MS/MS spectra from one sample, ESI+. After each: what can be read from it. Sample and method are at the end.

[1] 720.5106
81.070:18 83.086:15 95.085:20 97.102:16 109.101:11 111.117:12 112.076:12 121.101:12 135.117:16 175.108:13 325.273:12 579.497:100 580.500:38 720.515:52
Tentatively the lipid PE 33:1;O (C38H74NO9P, [M+H]+). Confidence 0.88. Retention time: 1229 s.
Peak assignments: m/z 81.070 C6H9+ | m/z 83.086 C6H11+ | m/z 95.085 C7H11+ | m/z 97.102 C7H13+ | m/z 109.101 C8H13+ | m/z 111.117 C8H15+ | m/z 112.076 C6H10NO+ | m/z 121.101 C9H13+ | m/z 135.117 C10H15+ | m/z 325.273 C20H37O3+ | m/z 579.497 C36H67O5+ | m/z 720.515 C38H75NO9P+ precursor

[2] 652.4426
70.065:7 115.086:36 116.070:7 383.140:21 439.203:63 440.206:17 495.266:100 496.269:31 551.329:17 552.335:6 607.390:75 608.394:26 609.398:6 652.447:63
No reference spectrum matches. No formula scored well. Fragments with one fitting formula: 116.070 C5H10NO2+, 115.086 C5H11N2O+, 70.065 C4H8N+. Retention time: 1232 s.

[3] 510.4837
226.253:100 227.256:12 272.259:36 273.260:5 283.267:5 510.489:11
Likely 2-(hexadecanoylamino)hexadecanoic acid, CCCCCCCCCCCCCCCC(=O)NC(CCCCCCCCCCCCCC)C(=O)O or a close isomer (C32H63NO3, [M+H]+). Class: Carboxylic acids and derivatives. Confidence 0.79. Retention time: 1273 s.
Chance of each structure for C32H63NO3 [M+H]+: 2-(hexadecanoylamino)hexadecanoic acid, CCCCCCCCCCCCCCCC(=O)NC(CCCCCCCCCCCCCC)C(=O)O: 0.79 | other: 0.21
Peak assignments: m/z 226.253 C15H32N+ | m/z 272.259 C16H34NO2+ | m/z 510.489 C32H64NO3+ precursor

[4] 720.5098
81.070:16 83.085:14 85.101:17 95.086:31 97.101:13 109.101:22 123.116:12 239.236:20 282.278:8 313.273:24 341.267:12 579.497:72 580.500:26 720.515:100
Ion formula probably C38H75NO9P+. Confidence 0.57. Retention time: 1304 s.
Peak assignments: m/z 81.070 C6H9+ | m/z 83.085 C6H11+ | m/z 85.101 C6H13+ | m/z 95.086 C7H11+ | m/z 97.101 C7H13+ | m/z 109.101 C8H13+ | m/z 123.116 C9H15+ | m/z 239.236 C16H31O+ | m/z 282.278 C18H36NO+ | m/z 313.273 C19H37O3+ | m/z 341.267 C20H37O4+ | m/z 579.497 C36H67O5+ | m/z 720.515 C38H75NO9P+ precursor

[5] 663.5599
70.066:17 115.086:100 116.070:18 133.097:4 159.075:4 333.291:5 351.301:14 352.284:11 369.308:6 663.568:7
Likely formula C40H74N2O5 ([M+H]+, ion C40H75N2O5+). A better scan would help confirm this. Confidence 0.85. Retention time: 1306 s.
Chance of each structure for C40H74N2O5 [M+H]+: CCCCCCCC=CCCCCCCCC(=O)OC(C=CCCCCCCCC)CCCCCCC(=O)NC(CCCN)C(=O)O: 0.07 | CCCCCC=CCC=CCCCCCCCC(=O)OC(CCCCCCCC)CCCCCCCC(=O)NC(CCCN)C(=O)O: 0.03 | other: 0.90
Peak assignments: m/z 70.066 C4H8N+ | m/z 115.086 C5H11N2O+ | m/z 116.070 C5H10NO2+ | m/z 133.097 C5H13N2O2+ | m/z 159.075 C6H11N2O3+ | m/z 333.291 C21H37N2O+ | m/z 351.301 C21H39N2O2+ | m/z 352.284 C21H38NO3+ | m/z 369.308 C21H41N2O3+ | m/z 663.568 C40H75N2O5+ precursor

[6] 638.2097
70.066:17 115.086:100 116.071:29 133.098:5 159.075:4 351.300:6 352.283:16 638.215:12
Reads as siloxane background ion. A better scan would help confirm this. Confidence 0.93. Retention time: 1320 s.

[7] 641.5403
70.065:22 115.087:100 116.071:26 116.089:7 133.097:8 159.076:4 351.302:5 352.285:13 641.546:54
Likely formula C37H72N2O6 ([M+H]+, ion C37H73N2O6+). Class: Carboxylic acids and derivatives. Confidence 0.83. Retention time: 1322 s.
Peak assignments: m/z 70.065 C4H8N+ | m/z 115.087 C5H11N2O+ | m/z 116.071 C5H10NO2+ | m/z 133.097 C5H13N2O2+ | m/z 159.076 C6H11N2O3+ | m/z 352.285 C21H38NO3+ | m/z 641.546 C37H73N2O6+ precursor

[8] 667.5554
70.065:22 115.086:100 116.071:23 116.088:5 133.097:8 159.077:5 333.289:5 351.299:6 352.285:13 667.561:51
Likely formula C39H74N2O6 ([M+H]+, ion C39H75N2O6+). Class: Carboxylic acids and derivatives. Confidence 0.88. Retention time: 1328 s.
Chance of each structure for C39H74N2O6 [M+H]+: CCCCCCC=CCCCCCCCC(O)CC(=O)OC(CCCCCCCCCCCCC)CC(=O)NC(CCCN)C(=O)O (in silico): 0.11 | other: 0.89
Peak assignments: m/z 70.065 C4H8N+ | m/z 115.086 C5H11N2O+ | m/z 116.071 C5H10NO2+ | m/z 133.097 C5H13N2O2+ | m/z 159.077 C6H11N2O3+ | m/z 333.289 C21H37N2O+ | m/z 351.299 C21H39N2O2+ | m/z 352.285 C21H38NO3+ | m/z 667.561 C39H75N2O6+ precursor

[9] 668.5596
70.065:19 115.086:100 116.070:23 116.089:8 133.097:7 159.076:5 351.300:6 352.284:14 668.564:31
Likely formula C39H74N2O6 ([M+H]+, ion C39H75N2O6+). Class: Carboxylic acids and derivatives. The selected precursor is its M+1 isotope peak. Confidence 0.76. Retention time: 1348 s.

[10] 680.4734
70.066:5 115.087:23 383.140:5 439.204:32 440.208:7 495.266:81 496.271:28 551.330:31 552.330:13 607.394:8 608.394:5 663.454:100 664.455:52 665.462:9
Likely Tris(2,4-di-tert-butylphenyl)phosphate, CC(C)(C)c1ccc(OP(=O)(Oc2ccc(C(C)(C)C)cc2C(C)(C)C)Oc2ccc(C(C)(C)C)cc2C(C)(C)C)c(C(C)(C)C)c1 (C42H63O4P, [M+NH4]+). Class: Organic phosphoric acids and derivatives. Confidence 0.83. Retention time: 1350 s.
Chance of each structure for C42H63O4P [M+NH4]+: Tris(2,4-di-tert-butylphenyl)phosphate, CC(C)(C)c1ccc(OP(=O)(Oc2ccc(C(C)(C)C)cc2C(C)(C)C)Oc2ccc(C(C)(C)C)cc2C(C)(C)C)c(C(C)(C)C)c1: 0.83 | other: 0.17
Peak assignments: m/z 383.140 C22H24O4P+ | m/z 439.204 C26H32O4P+ | m/z 495.266 C30H40O4P+ | m/z 551.330 C34H48O4P+ | m/z 607.394 C38H56O4P+ loss of C4H11N | m/z 663.454 C42H64O4P+ loss of NH3

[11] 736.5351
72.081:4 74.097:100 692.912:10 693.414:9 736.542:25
Ion formula probably C51H71NNaO+. Confidence 0.79. Retention time: 1352 s.
Peak assignments: m/z 72.081 C4H10N+ | m/z 74.097 C4H12N+ | m/z 736.542 C51H71NNaO+ precursor

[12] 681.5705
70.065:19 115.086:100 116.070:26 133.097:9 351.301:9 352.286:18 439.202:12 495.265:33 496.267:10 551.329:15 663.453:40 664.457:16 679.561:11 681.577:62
[M+H]+ of C40H76N2O6; a weak lead is CCCCCCCCCCCCCC(CC(=O)NC(CCCN)C(=O)O)OC(=O)CC(O)CCCCCCCC1CC1CCCCCC or something close to it. Class: Carboxylic acids and derivatives. A better scan would help confirm this. Confidence 0.51. Retention time: 1364 s.
Chance of each structure for C40H76N2O6 [M+H]+: CCCCCCCCCCCCCC(CC(=O)NC(CCCN)C(=O)O)OC(=O)CC(O)CCCCCCCC1CC1CCCCCC: 0.36 | CCCCCCCCCCCCCC(CC(=O)NC(CCCN)C(=O)O)OC(=O)C(O)CCCCCCCCC1CC1CCCCCC: 0.20 | other: 0.44
Peak assignments: m/z 70.065 C4H8N+ | m/z 115.086 C5H11N2O+ | m/z 116.070 C5H10NO2+ | m/z 133.097 C5H13N2O2+ | m/z 351.301 C21H39N2O2+ | m/z 352.286 C21H38NO3+ | m/z 681.577 C40H77N2O6+ precursor

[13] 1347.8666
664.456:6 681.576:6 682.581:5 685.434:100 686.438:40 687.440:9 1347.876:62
Ion formula probably C84H126NaO8P2+. This ion alone may not settle the call. Much of the strong signal is not assigned to this ion. Retention time: 1364 s.

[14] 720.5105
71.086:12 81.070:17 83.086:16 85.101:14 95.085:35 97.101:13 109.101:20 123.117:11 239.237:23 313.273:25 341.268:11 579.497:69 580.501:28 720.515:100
Ion formula probably C38H75NO9P+. Confidence 0.57. Retention time: 1365 s.
Peak assignments: m/z 71.086 C5H11+ | m/z 81.070 C6H9+ | m/z 83.086 C6H11+ | m/z 85.101 C6H13+ | m/z 95.085 C7H11+ | m/z 97.101 C7H13+ | m/z 109.101 C8H13+ | m/z 123.117 C9H15+ | m/z 239.237 C16H31O+ | m/z 313.273 C19H37O3+ | m/z 341.268 C20H37O4+ | m/z 579.497 C36H67O5+ | m/z 720.515 C38H75NO9P+ precursor

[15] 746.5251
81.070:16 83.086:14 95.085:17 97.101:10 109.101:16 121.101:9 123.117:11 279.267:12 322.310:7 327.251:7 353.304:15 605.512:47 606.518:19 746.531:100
Ion formula probably C40H77NO9P+. A better scan would help confirm this. Confidence 0.72. Retention time: 1366 s.
Peak assignments: m/z 81.070 C6H9+ | m/z 83.086 C6H11+ | m/z 95.085 C7H11+ | m/z 97.101 C7H13+ | m/z 109.101 C8H13+ | m/z 121.101 C9H13+ | m/z 123.117 C9H15+ | m/z 279.267 C19H35O+ | m/z 322.310 C21H40NO+ | m/z 327.251 C19H35O4+ | m/z 353.304 C22H41O3+ | m/z 605.512 C38H69O5+ | m/z 746.531 C40H77NO9P+ precursor

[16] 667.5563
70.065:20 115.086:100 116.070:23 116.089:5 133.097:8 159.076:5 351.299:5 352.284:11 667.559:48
Likely formula C39H74N2O6 ([M+H]+, ion C39H75N2O6+). Class: Carboxylic acids and derivatives. Confidence 0.87. Retention time: 1370 s.
Chance of each structure for C39H74N2O6 [M+H]+: CCCCCCC=CCCCCCCCC(O)CC(=O)OC(CCCCCCCCCCCCC)CC(=O)NC(CCCN)C(=O)O (in silico): 0.11 | other: 0.89
Peak assignments: m/z 70.065 C4H8N+ | m/z 115.086 C5H11N2O+ | m/z 116.070 C5H10NO2+ | m/z 133.097 C5H13N2O2+ | m/z 159.076 C6H11N2O3+ | m/z 351.299 C21H39N2O2+ | m/z 352.284 C21H38NO3+ | m/z 667.559 C39H75N2O6+ precursor

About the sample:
Organism: Burkholderia
Instrument: impact
Sample: time: 48 h; medium: LB; extract: ethyl acetate
Dataset: Burkholderia trimethoprim LB
